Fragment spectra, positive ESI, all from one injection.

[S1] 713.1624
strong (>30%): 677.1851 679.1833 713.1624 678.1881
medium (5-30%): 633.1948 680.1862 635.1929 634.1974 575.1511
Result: Neutral losses: HCl to 677.1851, HPO3 to 633.1948. RT 1.8 min.

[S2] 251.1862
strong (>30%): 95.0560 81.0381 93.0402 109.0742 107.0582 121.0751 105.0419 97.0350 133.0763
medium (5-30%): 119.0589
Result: Fragments with one fitting formula: 133.0763 C8H9N2+. RT 1.8 min.

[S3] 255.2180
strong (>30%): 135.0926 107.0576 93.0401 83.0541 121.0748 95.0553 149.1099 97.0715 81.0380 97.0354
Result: Unassigned. RT 4.3 min.

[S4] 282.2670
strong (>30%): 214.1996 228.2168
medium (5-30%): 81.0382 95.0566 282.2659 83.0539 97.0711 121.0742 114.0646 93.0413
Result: No confident match or formula. RT 4.6 min.

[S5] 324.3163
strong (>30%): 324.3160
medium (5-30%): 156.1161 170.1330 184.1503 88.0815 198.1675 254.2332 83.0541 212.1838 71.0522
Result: No confident match or formula. RT 5.1 min.

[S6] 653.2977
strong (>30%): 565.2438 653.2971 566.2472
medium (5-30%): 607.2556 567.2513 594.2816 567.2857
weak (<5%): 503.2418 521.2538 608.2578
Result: Ion C37H41N4O7+, likely [M+H]+ of C37H40N4O7; structure open. Class: Tetrapyrroles and derivatives. This scan alone may not settle the call. RT 5.1 min.
Peak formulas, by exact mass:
653.2971 = C37H41N4O7+ (precursor)
607.2556 = C35H35N4O6+ loss of C2H6O
567.2857 = C35H39N2O5+ loss of C2H2N2O2
565.2438 = C33H33N4O5+ loss of C4H8O2
503.2418 = C31H35O6+

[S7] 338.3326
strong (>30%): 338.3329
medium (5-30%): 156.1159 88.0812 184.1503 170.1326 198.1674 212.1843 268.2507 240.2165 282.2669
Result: Unknown. RT 5.6 min.

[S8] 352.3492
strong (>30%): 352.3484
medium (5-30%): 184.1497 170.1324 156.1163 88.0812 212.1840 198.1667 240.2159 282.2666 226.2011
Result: No annotation. RT 5.8 min.

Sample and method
Sample origin: Lyngbya sp.
MS platform: impact HD
Study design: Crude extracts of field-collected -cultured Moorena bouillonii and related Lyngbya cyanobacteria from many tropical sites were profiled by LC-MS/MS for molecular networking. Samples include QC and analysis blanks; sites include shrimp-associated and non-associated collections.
This injection: material: cyanobacterial biomass; extract: dichloromethane-methanol (2:1); latitude and longitude as deposited: 4.27 S, 152.34 E; shrimp association: shrimp; setting: Papua New Guinea
Dataset: Moorena bouillonii extracts
